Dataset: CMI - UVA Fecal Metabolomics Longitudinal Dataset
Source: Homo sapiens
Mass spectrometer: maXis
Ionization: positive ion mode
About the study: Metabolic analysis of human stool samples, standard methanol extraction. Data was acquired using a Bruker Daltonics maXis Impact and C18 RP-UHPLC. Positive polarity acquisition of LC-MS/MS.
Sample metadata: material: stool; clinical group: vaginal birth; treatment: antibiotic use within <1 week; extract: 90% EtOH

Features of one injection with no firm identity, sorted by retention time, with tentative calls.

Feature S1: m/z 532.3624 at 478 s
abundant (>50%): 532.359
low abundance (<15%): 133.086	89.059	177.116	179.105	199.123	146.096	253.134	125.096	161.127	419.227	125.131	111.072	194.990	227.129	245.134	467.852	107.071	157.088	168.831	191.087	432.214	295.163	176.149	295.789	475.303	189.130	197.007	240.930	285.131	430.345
Low-mass fragments fit 146.096 C10H12N+, 107.071 C4H11O3+, 89.059 C4H9O2+.

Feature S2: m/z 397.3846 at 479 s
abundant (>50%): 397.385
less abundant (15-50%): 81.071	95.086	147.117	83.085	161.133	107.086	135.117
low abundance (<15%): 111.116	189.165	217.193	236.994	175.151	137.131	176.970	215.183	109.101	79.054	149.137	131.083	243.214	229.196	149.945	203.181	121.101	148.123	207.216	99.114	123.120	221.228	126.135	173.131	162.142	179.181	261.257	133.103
Ion formula C29H49+; adduct and structure open.

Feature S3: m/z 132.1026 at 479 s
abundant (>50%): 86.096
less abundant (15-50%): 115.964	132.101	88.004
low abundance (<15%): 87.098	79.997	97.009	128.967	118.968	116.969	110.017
Tentatively Leucine, CC(C)CC(N)C(=O)O or a related isomer (C6H13NO2, [M+H]+). Class: Carboxylic acids and derivatives.
Chance of each structure for C6H13NO2 [M+H]+: Leucine, CC(C)CC(N)C(=O)O: 0.51; Isoleucine, CCC(C)C(N)C(=O)O: 0.07; other: 0.42
Fragment ions: 86.096: C5H12N+ loss of CH2O2; 132.101: precursor

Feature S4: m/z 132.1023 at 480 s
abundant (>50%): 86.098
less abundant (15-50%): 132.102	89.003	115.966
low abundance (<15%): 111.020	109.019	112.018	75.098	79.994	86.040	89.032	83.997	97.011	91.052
Ion formula C6H14NO2+; adduct and structure open. A better scan would help confirm this.

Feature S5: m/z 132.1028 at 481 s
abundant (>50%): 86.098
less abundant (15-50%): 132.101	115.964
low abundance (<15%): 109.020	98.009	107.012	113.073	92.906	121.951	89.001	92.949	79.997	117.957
C6H14NO2+; most likely C6H13NO2 as [M+H]+. No structure assigned. Class: Carboxylic acids and derivatives. A better scan would help confirm this.
Chance of each structure for C6H13NO2 [M+H]+: Leucine, CC(C)CC(N)C(=O)O: 0.16; Isoleucine, CCC(C)C(N)C(=O)O: 0.04; other: 0.80
Fragment ions: 86.098: C5H12N+ loss of CH2O2; 132.101: precursor

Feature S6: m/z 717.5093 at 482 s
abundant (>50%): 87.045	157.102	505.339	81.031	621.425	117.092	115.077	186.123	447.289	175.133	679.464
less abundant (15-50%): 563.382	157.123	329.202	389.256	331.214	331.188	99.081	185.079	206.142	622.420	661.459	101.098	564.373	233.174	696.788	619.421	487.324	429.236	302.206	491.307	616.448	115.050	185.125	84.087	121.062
Low-mass fragments fit 157.123 C9H17O2+, 157.102 C12H13+, 117.092 C6H13O2+, 115.050 C4H7N2O2+, 99.081 C6H11O+, 87.045 C4H7O2+.

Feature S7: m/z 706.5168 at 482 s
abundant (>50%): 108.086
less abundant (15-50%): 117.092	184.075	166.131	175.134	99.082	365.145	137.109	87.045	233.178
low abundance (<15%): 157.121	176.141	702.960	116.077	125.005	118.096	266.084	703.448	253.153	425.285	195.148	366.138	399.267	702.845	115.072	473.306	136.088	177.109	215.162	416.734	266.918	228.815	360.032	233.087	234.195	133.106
Low-mass fragments fit 137.109 C8H13N2+, 117.092 C6H13O2+, 99.082 C6H11O+, 87.045 C4H7O2+.

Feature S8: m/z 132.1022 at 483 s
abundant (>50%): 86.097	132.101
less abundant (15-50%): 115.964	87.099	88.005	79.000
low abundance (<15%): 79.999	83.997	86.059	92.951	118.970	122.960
C6H14NO2+; most likely C6H13NO2 as [M+H]+. No structure assigned.
